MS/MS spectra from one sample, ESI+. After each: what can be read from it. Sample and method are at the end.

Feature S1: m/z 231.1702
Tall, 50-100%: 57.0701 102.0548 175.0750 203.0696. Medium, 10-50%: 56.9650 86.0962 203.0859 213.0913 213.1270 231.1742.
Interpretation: Best ion formula, uncertain: C11H23N2O3+. A better scan would help confirm this. Retention 119 s.

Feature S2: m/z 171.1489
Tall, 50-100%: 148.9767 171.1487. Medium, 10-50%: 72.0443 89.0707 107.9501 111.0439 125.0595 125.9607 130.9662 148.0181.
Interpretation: Best ion formula, uncertain: C9H19N2O+. Much of the strong signal is not assigned to this ion. Retention 121 s.

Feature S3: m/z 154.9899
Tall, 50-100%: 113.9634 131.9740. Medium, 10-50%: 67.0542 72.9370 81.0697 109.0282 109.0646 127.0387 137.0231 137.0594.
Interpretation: Probably not a sample metabolite as such: iron adduct ion, FeC4H7N2O+. Retention 122 s.

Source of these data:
Species: Alternaria
MS platform: Q Exactive
Sample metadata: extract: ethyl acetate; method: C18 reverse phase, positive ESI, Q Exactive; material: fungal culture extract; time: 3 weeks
Project: Chemical and Genetic Fungal Diversity
